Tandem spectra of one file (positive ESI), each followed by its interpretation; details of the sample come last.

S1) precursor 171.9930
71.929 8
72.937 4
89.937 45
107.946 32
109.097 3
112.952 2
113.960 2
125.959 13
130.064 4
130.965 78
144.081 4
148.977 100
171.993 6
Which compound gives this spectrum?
Reads as inorganic or metal-containing ion. Observed at 9.4 min.

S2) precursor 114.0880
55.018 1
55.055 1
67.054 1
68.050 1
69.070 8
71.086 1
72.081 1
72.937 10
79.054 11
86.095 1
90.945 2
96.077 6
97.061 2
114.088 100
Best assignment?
Mass differences fit NH3 to 97.061, H2O to 96.077. Observed at 9.4 min.

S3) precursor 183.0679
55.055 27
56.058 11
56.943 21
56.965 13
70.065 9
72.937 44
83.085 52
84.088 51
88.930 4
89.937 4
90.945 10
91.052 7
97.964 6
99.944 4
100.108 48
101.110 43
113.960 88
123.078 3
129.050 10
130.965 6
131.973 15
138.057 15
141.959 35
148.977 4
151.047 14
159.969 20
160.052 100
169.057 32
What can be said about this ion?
By mass alone: 70.065 C4H8N+. Observed at 9.4 min.

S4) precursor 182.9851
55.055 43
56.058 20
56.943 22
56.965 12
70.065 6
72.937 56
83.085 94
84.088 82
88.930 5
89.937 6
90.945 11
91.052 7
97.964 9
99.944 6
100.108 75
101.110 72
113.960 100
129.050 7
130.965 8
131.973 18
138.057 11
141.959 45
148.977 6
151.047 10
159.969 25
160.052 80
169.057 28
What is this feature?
Reads as inorganic or metal-containing ion. A better scan would help confirm this. Observed at 9.5 min.

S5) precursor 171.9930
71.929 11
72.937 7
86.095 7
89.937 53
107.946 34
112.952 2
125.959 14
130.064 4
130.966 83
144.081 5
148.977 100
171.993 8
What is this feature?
Reads as inorganic or metal-containing ion. Observed at 9.5 min.

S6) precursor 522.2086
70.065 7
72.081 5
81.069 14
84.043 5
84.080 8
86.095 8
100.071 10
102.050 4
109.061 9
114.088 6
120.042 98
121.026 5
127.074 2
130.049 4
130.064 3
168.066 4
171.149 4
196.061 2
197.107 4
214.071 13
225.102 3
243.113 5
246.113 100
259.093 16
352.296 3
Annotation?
By mass alone: 81.069 C6H9+, 72.081 C4H10N+, 70.065 C4H8N+. Observed at 9.5 min.

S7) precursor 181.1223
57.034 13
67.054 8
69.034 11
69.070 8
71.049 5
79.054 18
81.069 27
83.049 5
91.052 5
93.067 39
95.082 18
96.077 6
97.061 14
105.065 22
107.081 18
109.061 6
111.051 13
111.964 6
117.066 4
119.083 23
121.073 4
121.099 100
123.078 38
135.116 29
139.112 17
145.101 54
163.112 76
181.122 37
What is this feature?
The ion is C11H17O2+. A better scan would help confirm this. Observed at 9.5 min.

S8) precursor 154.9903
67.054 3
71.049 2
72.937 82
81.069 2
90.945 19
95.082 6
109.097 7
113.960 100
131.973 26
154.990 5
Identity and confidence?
Reads as inorganic or metal-containing ion. Observed at 9.5 min.

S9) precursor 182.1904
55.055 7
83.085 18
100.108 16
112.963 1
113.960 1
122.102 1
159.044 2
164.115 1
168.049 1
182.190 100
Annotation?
Best ion formula, uncertain: C12H24N+. The call may need more than this one scan. Observed at 9.5 min.
Fragment ions: 55.055 C4H7+; 83.085 C6H11+; 182.190 C12H24N+ (precursor)

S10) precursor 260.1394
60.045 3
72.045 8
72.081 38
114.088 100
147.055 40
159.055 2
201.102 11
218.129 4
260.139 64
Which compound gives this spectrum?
Likely formula C14H17N3O2 ([M+H]+, ion C14H18N3O2+). Observed at 9.5 min.

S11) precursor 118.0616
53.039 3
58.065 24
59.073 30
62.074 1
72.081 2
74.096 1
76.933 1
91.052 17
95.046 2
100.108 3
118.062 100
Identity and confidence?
Mass differences fit HCN to 91.052. Observed at 9.5 min.

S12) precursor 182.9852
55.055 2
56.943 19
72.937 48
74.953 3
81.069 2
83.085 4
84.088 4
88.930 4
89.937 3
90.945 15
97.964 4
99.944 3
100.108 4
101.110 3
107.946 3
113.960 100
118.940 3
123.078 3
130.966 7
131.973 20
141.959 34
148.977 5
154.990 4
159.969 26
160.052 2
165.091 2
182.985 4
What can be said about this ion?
Reads as inorganic or metal-containing ion. Observed at 9.5 min.

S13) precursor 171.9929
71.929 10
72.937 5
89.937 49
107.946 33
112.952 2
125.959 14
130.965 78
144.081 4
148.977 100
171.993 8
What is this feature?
Reads as inorganic or metal-containing ion. Observed at 9.6 min.

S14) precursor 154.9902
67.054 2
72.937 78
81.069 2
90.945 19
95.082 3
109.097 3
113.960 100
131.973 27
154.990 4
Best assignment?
Reads as inorganic or metal-containing ion. Observed at 9.6 min.

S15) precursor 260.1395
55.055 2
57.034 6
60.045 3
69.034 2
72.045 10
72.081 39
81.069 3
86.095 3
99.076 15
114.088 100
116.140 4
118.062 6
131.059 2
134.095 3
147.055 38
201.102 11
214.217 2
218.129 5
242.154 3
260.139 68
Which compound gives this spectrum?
Best ion formula, uncertain: C14H18N3O2+. Observed at 9.6 min.

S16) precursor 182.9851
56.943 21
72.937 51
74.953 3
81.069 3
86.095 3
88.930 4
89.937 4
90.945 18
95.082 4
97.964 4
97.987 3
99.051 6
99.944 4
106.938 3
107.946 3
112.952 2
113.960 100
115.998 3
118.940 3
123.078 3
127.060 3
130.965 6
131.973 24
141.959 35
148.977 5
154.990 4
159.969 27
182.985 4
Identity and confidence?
Reads as inorganic or metal-containing ion. Observed at 9.6 min.

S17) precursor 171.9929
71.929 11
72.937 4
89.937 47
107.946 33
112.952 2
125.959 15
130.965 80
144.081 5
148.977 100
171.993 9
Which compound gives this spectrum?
Reads as inorganic or metal-containing ion. Observed at 9.6 min.

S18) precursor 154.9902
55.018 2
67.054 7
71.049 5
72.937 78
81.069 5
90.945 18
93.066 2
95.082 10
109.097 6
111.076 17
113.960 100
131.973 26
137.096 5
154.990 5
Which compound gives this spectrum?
Reads as inorganic or metal-containing ion. Observed at 9.7 min.

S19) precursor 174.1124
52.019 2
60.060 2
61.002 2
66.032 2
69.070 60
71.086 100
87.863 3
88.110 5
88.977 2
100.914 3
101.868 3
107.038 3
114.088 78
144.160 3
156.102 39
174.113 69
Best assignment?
Likely formula C8H15NO3 ([M+H]+, ion C8H16NO3+). A better scan would help confirm this. Observed at 9.7 min.
Fragment ions: 69.070 C5H9+; 71.086 C5H11+; 156.102 C8H14NO2+; 174.113 C8H16NO3+ (precursor)

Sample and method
Sample origin: Caenorhabditis elegans
Instrument: Q Exactive HF
Preparation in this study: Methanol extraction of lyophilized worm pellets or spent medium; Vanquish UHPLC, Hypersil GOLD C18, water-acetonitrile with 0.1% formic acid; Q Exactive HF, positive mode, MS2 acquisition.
Genotype: cest-33 mutant
Material: spent medium (exo-metabolome)
Method: positive ion mode
Data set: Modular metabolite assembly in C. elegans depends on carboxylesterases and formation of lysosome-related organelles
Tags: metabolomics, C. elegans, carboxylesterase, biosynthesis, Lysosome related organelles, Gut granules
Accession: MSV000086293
